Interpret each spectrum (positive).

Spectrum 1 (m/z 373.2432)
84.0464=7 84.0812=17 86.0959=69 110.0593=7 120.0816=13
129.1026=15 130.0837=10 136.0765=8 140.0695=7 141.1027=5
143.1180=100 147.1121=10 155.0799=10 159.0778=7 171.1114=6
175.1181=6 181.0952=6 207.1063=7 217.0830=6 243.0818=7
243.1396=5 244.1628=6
Tentative composition C17H33N4O5+. Confidence 0.59. RT 3.2 min.
Structure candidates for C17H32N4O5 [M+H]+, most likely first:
CCC(C)C(NC(=O)CN)C(=O)NC(CC(C)C)C(=O)NC(C)C(=O)O (8%)
CCC(C)C(NC(=O)C(C)NC(=O)C(N)C(C)C)C(=O)NC(C)C(=O)O (7%)
CCC(C)C(NC(=O)CN)C(=O)NC(C(=O)NC(C)C(=O)O)C(C)CC (in silico) (4%)
CCC(C)C(NC(=O)C(C)NC(=O)C(NC(=O)CN)C(C)CC)C(=O)O (in silico) (3%)
not listed (78%)
Peaks:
217.0830 C8H13N2O5+
175.1181 C6H15N4O2+
171.1114 C8H15N2O2+
155.0799 C7H11N2O2+
147.1121 C6H15N2O2+
143.1180 C7H15N2O+
141.1027 C7H13N2O+
140.0695 C7H10NO2+
136.0765 C8H10NO+
129.1026 C6H13N2O+
120.0816 C8H10N+
110.0593 C6H8NO+
86.0959 C5H12N+
84.0812 C5H10N+

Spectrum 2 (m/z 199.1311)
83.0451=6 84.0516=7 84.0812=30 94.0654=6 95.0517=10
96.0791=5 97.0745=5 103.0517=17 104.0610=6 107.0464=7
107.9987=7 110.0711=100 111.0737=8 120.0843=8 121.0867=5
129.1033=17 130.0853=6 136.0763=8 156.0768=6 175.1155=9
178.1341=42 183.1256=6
Unassigned. RT 3.4 min.

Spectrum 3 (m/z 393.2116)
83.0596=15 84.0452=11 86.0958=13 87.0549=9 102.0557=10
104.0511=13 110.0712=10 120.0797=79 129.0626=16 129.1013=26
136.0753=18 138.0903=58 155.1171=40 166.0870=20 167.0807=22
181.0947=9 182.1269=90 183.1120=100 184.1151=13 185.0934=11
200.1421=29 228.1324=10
By mass alone: 102.0557 C4H8NO2+, 87.0549 C3H7N2O+, 86.0958 C5H12N+, 84.0452 C4H6NO+. RT 3.1 min.

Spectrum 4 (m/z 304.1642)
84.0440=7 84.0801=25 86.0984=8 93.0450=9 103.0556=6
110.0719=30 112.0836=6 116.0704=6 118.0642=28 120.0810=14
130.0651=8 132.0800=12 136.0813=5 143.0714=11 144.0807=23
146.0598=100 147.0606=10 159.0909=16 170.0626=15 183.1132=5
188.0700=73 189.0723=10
[M+H]+ of C16H21N3O3; a weak lead is Val-trp, CC(C)C(N)C(=O)NC(Cc1c[nH]c2ccccc12)C(=O)O or something close to it. Likely class: Carboxylic acids and derivatives. Confidence 0.58. RT 3.2 min.
Structure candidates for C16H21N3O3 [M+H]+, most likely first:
Val-trp, CC(C)C(N)C(=O)NC(Cc1c[nH]c2ccccc12)C(=O)O (58%)
2-(2-aminopentanoylamino)-3-(1H-indol-3-yl)propanoic acid, CCCC(N)C(=O)NC(Cc1c[nH]c2ccccc12)C(=O)O (7%)
tryptophylvaline, CC(C)C(NC(=O)C(N)Cc1c[nH]c2ccccc12)C(=O)O (4%)
not listed (31%)
Peaks:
188.0700 C11H10NO2+
183.1132 C9H15N2O2+
159.0909 C10H11N2+
146.0598 C9H8NO+
144.0807 C10H10N+
143.0714 C10H9N+•
132.0800 C9H10N+
130.0651 C9H8N+
120.0810 C8H10N+
118.0642 C8H8N+
116.0704 C5H10NO2+
110.0719 C5H8N3+
93.0450 C5H5N2+
84.0801 C5H10N+
84.0440 C4H6NO+

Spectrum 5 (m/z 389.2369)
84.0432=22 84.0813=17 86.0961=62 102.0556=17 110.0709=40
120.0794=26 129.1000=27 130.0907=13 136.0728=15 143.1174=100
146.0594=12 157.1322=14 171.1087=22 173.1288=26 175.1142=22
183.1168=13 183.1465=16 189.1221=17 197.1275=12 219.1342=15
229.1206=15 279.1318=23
By mass alone: 102.0556 C4H8NO2+, 86.0961 C5H12N+, 84.0813 C5H10N+. Often a marker: 86.0961 (leucine or isoleucine immonium), 84.0813 (lysine or pipecolate immonium); isomers are possible. RT 3.2 min.

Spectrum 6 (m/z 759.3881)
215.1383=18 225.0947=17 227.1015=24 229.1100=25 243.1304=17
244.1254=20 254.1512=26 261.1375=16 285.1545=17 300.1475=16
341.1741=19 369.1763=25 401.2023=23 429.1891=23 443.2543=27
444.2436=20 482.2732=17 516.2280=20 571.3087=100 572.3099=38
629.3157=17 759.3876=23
Not annotated. RT 3.4 min.

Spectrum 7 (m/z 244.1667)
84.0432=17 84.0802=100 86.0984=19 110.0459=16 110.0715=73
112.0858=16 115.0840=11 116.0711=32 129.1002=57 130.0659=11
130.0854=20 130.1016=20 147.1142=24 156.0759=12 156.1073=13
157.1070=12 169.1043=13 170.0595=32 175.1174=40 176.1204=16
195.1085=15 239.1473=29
By mass alone: 116.0711 C5H10NO2+, 84.0802 C5H10N+. Often a marker: 84.0802 (lysine or pipecolate immonium); isomers are possible. RT 3.4 min.

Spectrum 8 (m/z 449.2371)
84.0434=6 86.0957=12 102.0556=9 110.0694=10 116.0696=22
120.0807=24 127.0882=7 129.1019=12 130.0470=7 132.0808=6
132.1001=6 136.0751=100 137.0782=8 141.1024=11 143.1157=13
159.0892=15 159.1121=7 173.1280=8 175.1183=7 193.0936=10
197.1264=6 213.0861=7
By mass alone: 132.0808 C9H10N+, 120.0807 C8H10N+, 116.0696 C5H10NO2+, 102.0556 C4H8NO2+, 86.0957 C5H12N+. Often a marker: 120.0807 (phenylalanine immonium); isomers are possible. RT 3.2 min.

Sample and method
Source: Mus musculus
MS platform: maXis
Health: healthy
Material: duodenum
Treatment: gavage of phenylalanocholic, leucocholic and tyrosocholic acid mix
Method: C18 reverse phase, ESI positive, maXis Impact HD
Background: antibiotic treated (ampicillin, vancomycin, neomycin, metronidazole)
Extract: methanol-water (7:3)
Title: Antibiotic Mice All Tissue
Keywords: Antibiotics, Bile Acids, Mice tissue
Accession: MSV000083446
